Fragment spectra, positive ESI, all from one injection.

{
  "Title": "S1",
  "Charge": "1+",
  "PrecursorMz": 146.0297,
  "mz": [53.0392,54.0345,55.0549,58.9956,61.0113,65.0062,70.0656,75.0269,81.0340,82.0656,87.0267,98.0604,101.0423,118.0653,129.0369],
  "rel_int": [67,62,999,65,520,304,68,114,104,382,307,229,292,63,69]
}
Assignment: By mass alone: 54.0345 C3H4N+. Retention 1.7 min.

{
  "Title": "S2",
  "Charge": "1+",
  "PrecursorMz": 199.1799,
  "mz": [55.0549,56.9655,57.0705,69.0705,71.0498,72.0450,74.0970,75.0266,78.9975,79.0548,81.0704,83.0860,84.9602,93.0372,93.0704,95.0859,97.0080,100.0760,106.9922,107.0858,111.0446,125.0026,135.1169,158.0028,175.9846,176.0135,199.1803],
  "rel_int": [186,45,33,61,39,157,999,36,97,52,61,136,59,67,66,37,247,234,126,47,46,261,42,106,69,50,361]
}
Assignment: C11H23N2O+; most likely C11H22N2O as [M+H]+. No structure assigned. (p = 0.81). Retention 1.7 min.
Candidates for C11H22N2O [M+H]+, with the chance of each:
  3-cyclohexyl-1,1-diethylurea, CCN(CC)C(=O)NC1CCCCC1 (0.13)
  none of these (0.87)
Peaks:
  55.0549: C4H7+
  69.0705: C5H9+
  72.0450: C3H6NO+
  74.0970: C4H12N+
  79.0548: C6H7+
  81.0704: C6H9+
  83.0860: C6H11+
  93.0704: C7H9+
  100.0760: C5H10NO+
  107.0858: C8H11+
  135.1169: C10H15+
  199.1803: C11H23N2O+ precursor

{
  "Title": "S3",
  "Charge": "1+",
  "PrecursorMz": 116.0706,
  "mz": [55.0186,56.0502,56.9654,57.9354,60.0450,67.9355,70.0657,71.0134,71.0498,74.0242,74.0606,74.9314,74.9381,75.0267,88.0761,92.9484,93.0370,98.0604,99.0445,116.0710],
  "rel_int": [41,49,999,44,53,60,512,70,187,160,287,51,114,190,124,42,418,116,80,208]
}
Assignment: C5H10NO2+; most likely C5H9NO2 as [M+H]+. No structure assigned. Retention 1.8 min.

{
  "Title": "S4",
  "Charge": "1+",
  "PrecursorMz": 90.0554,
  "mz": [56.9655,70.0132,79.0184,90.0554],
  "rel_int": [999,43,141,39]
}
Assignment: Best ion formula, uncertain: C3H8NO2+. Much of the strong signal is not assigned to this ion. Retention 1.8 min.

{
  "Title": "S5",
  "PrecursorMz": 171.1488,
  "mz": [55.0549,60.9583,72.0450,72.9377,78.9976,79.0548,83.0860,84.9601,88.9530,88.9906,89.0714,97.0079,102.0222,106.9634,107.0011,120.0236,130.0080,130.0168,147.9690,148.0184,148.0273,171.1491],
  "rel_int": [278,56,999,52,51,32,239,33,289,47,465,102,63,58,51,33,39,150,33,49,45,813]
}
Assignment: C9H19N2O+; most likely C9H18N2O as [M+H]+. No structure assigned. (p = 0.85). Retention 1.8 min.
Candidates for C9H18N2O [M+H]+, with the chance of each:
  3-Cyclohexyl-1,1-dimethylurea, CN(C)C(=O)NC1CCCCC1 (0.36)
  none of these (0.64)
Peaks:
  55.0549: C4H7+
  72.0450: C3H6NO+
  83.0860: C6H11+
  89.0714: C3H9N2O+
  171.1491: C9H19N2O+ precursor

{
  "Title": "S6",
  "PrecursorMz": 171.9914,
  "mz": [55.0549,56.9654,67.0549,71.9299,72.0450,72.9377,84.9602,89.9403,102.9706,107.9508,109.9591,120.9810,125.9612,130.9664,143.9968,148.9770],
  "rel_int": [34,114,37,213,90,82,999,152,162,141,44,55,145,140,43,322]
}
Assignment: Likely inorganic or metal-containing ion. (p = 0.80). Retention 1.8 min.

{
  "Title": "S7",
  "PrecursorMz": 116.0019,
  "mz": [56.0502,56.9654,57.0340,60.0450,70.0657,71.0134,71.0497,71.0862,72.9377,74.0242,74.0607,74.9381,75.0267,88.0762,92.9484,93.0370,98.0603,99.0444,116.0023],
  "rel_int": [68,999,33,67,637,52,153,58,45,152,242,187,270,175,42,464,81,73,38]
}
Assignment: No confident match or formula. Retention 1.8 min.

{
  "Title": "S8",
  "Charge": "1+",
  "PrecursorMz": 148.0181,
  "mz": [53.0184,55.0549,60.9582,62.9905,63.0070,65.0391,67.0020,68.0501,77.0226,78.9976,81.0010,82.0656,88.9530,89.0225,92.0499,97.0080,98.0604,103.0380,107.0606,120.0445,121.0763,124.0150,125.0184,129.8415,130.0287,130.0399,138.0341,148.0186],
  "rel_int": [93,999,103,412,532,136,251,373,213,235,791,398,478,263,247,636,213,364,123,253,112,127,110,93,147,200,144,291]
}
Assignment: By mass alone: 68.0501 C4H6N+, 65.0391 C5H5+, 55.0549 C4H7+. Retention 1.8 min.

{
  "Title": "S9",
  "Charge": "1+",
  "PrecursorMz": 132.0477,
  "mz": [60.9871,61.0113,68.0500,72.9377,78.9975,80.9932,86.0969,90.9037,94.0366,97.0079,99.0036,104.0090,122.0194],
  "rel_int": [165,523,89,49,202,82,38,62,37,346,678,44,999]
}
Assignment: Best ion formula, uncertain: C5H10NOS+. Much of the strong signal is not assigned to this ion. Retention 1.8 min.

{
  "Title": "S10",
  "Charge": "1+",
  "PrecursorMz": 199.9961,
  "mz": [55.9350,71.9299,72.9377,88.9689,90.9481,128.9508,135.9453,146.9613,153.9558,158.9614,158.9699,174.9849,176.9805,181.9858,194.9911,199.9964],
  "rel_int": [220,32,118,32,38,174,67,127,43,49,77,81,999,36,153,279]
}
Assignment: Likely inorganic or metal-containing ion. (p = 0.80). Retention 1.8 min.

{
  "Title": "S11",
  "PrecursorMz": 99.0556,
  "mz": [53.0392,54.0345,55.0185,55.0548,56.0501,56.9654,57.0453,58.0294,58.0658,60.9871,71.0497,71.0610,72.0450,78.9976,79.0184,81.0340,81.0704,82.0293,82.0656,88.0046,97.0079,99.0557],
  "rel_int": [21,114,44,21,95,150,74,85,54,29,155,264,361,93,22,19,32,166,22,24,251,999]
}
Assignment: C4H7N2O+; most likely C4H6N2O as [M+H]+. No structure assigned. (p = 0.89). Retention 1.8 min.
Candidates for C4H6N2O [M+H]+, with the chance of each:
  4H-1,4-oxazin-3-amine, NC1=COC=CN1 (0.06)
  3-Amino-5-methylisoxazole, Cc1cc(N)no1 (0.06)
  none of these (0.88)
Peaks:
  54.0345: C3H4N+
  55.0185: C3H3O+
  56.0501: C3H6N+
  57.0453: C2H5N2+
  58.0294: C2H4NO+
  71.0610: C3H7N2+
  72.0450: C3H6NO+
  82.0293: C4H4NO+
  99.0557: C4H7N2O+ precursor

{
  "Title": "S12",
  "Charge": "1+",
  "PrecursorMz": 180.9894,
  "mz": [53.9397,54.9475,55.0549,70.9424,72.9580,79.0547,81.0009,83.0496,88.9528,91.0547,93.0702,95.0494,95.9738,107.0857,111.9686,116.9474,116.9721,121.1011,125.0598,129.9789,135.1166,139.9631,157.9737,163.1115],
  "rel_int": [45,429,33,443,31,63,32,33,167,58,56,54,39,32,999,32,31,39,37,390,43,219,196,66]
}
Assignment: Likely inorganic or metal-containing ion. A better scan would help confirm this. (p = 0.78). Retention 1.8 min.

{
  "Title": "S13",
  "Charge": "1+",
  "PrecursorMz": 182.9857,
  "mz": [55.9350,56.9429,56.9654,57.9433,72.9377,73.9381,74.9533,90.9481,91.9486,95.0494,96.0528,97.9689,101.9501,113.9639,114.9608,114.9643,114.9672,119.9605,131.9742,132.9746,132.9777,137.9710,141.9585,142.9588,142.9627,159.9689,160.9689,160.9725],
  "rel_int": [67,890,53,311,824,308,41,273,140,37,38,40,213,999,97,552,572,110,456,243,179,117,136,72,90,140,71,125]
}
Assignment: Likely inorganic or metal-containing ion. (p = 0.80). Retention 1.8 min.

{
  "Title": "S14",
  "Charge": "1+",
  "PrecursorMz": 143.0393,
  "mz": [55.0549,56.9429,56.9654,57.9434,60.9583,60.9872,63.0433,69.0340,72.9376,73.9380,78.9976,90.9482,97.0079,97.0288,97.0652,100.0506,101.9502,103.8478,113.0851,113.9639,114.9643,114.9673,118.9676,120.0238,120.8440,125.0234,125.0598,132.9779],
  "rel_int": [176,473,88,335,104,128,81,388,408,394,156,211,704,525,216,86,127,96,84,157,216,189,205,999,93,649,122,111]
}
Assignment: By mass alone: 97.0652 C6H9O+, 69.0340 C4H5O+, 55.0549 C4H7+. Retention 1.8 min.

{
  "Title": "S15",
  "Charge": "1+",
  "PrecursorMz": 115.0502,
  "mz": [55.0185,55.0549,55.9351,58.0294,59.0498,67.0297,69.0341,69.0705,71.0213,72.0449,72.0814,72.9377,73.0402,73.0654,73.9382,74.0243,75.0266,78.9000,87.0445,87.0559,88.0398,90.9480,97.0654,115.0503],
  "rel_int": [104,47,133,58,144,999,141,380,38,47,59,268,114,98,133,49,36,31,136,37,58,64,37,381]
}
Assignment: Best ion formula, uncertain: C4H7N2O2+. (p = 0.66). Retention 1.8 min.
Peaks:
  55.0185: C3H3O+
  58.0294: C2H4NO+
  59.0498: C3H7O+
  67.0297: C3H3N2+
  72.0449: C3H6NO+
  73.0402: C2H5N2O+
  74.0243: C2H4NO2+
  88.0398: C3H6NO2+
  115.0503: C4H7N2O2+ precursor

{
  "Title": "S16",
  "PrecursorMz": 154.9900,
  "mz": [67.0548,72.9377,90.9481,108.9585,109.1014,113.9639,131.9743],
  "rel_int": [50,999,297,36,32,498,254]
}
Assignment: Likely inorganic or metal-containing ion. (p = 0.80). Retention 1.8 min.

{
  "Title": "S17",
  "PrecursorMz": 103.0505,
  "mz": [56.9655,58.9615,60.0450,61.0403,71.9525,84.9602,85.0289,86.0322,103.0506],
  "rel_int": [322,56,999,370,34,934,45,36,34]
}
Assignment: Neutral losses: C2H2O to 61.0403, HNCO to 60.0450. By mass alone: 60.0450 C2H6NO+. Retention 1.8 min.

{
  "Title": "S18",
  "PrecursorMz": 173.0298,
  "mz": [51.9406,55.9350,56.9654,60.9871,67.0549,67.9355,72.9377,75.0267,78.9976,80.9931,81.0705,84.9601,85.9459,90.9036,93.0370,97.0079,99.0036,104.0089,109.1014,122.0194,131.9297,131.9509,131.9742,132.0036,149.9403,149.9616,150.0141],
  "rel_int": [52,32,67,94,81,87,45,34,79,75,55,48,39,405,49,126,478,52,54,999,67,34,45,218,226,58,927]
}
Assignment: No annotation. Retention 1.8 min.

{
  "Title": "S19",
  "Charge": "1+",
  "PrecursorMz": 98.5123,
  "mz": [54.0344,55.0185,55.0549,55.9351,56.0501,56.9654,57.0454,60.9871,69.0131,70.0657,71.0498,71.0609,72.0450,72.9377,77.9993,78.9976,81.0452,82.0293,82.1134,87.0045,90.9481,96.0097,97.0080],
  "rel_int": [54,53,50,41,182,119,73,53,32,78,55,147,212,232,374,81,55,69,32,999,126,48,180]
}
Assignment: Unknown. Retention 1.8 min.

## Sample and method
Species: Arabidopsis thaliana
Mass spectrometer: Q Exactive
Setting: far-red enriched light
Extract: methanol-water (1:1)
Method: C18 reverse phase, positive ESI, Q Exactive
Material: leaves
Treatment: wounding
Time: 1 h after wounding
Genotype: sulfotransferase 2a mutant
Data set: Athaliana WT mutant 0-6h positive mode
Repository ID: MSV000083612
